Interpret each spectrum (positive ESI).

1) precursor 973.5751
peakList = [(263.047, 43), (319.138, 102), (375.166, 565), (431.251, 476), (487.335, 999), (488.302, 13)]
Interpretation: Best ion formula, uncertain: C54H82N2NaO12+. This scan alone may not settle the call. Eluted at 840 s.
Peak formulas, by exact mass: 319.138 C14H23O8+

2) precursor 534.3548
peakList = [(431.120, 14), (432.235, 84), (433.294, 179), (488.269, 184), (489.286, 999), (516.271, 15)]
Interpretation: Tentative formulas, best first: C27H53NO7P+ 0.26. Eluted at 887 s.

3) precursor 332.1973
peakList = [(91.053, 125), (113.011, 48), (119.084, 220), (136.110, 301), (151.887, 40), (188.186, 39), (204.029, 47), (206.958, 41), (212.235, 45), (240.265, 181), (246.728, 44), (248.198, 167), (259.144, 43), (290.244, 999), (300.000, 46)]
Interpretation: Best ion formula, uncertain: C18H26N3O3+. This spectrum alone may not be enough to confirm it. Eluted at 915 s.

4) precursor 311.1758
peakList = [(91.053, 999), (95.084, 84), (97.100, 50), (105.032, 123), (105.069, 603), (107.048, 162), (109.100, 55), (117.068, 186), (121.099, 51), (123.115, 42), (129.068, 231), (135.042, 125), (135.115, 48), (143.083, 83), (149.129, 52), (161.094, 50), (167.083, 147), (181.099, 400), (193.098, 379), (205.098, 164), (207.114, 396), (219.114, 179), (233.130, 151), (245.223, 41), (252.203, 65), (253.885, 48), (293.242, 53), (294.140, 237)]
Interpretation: Best ion formula, uncertain: C19H23N2O2+. This scan alone may not settle the call. Eluted at 996 s.

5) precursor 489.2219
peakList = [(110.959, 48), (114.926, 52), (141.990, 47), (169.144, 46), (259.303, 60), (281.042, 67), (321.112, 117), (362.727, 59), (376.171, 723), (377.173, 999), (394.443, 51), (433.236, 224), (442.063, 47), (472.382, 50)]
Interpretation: Tentative formulas, best first: C21H39NaO9P+ 0.21. Eluted at 999 s.

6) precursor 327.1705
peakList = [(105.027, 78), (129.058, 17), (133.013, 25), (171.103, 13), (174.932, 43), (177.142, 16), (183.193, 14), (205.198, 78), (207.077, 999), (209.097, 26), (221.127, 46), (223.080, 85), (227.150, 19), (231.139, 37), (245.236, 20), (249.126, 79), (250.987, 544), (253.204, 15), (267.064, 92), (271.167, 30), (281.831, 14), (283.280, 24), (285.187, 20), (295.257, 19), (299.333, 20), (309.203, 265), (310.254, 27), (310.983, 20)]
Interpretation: Best ion formula, uncertain: C19H23N2O3+. Eluted at 1041 s.
Peak formulas, by exact mass: 207.077 C10H11N2O3+

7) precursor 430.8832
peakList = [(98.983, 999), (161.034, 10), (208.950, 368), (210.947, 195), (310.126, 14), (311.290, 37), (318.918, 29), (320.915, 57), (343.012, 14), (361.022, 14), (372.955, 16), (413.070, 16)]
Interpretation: Likely inorganic or metal-containing ion. Eluted at 1078 s.

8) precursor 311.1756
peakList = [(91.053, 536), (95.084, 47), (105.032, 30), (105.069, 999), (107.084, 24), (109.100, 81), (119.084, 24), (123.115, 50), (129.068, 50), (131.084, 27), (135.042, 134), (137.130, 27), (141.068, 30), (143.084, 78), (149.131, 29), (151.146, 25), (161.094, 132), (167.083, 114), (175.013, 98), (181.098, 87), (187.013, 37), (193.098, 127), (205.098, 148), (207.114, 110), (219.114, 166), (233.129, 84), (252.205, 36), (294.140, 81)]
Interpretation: Best ion formula, uncertain: C19H23N2O2+. This scan alone may not settle the call. Eluted at 1096 s.

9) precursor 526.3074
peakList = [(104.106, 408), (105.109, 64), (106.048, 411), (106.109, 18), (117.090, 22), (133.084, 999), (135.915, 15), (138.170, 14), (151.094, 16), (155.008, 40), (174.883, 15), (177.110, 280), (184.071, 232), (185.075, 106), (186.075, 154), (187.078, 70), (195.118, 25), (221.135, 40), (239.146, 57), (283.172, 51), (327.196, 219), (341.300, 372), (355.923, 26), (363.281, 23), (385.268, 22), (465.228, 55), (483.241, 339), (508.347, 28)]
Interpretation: Best ion formula, uncertain: C33H40N3O3+. This scan alone may not settle the call. Eluted at 1215 s.

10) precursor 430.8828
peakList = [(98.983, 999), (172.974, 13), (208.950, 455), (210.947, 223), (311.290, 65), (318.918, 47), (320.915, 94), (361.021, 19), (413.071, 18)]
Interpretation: Likely inorganic or metal-containing ion. Eluted at 1235 s.

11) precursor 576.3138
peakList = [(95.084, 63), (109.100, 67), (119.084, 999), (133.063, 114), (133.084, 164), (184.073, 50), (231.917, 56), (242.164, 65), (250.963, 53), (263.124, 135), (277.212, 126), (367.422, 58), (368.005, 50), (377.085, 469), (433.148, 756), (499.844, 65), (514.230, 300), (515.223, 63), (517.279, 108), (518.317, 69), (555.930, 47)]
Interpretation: Tentative formulas, best first: C29H47NNaO9+ 0.13. Eluted at 1273 s.

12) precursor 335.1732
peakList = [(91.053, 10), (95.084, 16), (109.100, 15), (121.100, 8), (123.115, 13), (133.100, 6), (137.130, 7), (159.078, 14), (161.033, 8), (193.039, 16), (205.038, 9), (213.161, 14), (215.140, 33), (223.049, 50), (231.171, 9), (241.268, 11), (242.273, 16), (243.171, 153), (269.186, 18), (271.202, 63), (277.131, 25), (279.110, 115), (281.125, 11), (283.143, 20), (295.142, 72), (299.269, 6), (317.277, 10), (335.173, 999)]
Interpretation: Neutral losses: C4H8 to 279.110. By mass alone: 91.053 C7H7+. Eluted at 1278 s.

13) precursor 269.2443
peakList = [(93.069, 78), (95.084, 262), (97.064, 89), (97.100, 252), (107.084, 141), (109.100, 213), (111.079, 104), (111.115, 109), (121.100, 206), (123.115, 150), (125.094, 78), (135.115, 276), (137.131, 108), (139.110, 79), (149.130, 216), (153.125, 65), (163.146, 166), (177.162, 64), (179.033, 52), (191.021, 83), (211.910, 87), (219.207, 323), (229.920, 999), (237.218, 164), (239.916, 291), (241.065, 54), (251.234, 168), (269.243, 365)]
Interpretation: Neutral losses: H2O to 251.234, CH4O to 237.218. Eluted at 1317 s.

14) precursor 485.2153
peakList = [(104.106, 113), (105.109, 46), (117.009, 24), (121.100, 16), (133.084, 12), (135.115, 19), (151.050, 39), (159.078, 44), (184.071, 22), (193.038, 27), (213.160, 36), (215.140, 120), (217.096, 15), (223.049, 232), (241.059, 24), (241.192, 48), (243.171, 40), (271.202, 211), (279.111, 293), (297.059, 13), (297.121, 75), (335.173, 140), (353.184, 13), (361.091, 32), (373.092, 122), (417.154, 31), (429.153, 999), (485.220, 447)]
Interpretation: Best ion formula, uncertain: C25H34NaO8+. This scan alone may not settle the call. Eluted at 1361 s.
Peak formulas, by exact mass: 159.078 C9H12NaO+; 215.140 C13H20NaO+; 243.171 C15H24NaO+; 271.202 C17H28NaO+; 429.153 C21H26NaO8+ loss of C4H8; 485.220 precursor

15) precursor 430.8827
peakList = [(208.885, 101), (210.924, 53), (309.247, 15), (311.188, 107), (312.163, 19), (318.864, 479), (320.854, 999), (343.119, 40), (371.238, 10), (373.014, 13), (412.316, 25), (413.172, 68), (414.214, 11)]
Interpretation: Likely inorganic or metal-containing ion. This scan alone may not settle the call. Eluted at 1366 s.

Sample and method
Species: Homo sapiens
Mass spectrometer: LTQ Orbitrap Velos
Treatment: pandemic H1N1 influenza virus (Cal04)
Time: 7 h
Extract: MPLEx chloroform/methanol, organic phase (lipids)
Strain: Calu-3
Material: cultured lung cells, lipid extract
Method: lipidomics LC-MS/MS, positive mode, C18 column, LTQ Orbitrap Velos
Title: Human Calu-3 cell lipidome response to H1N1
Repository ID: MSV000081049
